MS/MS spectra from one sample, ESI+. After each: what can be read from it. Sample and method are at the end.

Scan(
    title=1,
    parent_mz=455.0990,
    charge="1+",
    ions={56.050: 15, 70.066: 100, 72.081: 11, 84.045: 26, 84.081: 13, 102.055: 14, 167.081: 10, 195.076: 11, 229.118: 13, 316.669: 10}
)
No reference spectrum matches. Formula: undetermined. By mass alone: 102.055 C4H8NO2+, 84.081 C5H10N+, 84.045 C4H6NO+, 72.081 C4H10N+, 70.066 C4H8N+, 56.050 C3H6N+. RT = 176 s

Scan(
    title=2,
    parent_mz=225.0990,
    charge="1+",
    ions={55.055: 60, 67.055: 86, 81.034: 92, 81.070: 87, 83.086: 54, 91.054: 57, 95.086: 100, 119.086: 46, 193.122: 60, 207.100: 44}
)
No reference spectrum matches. Ranked ion formulas (unconfirmed): C9H13N4O3+ (score 0.15, explains 78%). By mass alone: 119.086 C9H11+, 95.086 C7H11+, 91.054 C7H7+, 83.086 C6H11+, 81.070 C6H9+, 67.055 C5H7+, 55.055 C4H7+. RT = 176 s

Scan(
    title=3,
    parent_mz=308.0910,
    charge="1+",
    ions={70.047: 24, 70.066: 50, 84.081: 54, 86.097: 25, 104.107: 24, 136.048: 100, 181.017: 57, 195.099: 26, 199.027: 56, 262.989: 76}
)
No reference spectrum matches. Formula: undetermined. By mass alone: 104.107 C5H14NO+, 86.097 C5H12N+, 84.081 C5H10N+, 70.066 C4H8N+. RT = 176 s

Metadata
Organism: Papio
Instrument: Q Exactive
Study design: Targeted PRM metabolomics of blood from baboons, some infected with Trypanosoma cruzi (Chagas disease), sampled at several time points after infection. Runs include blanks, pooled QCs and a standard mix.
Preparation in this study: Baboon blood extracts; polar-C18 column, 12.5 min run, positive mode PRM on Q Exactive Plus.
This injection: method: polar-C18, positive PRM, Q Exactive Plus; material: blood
Dataset: Massive UTEP BB Pos PRM 04192019
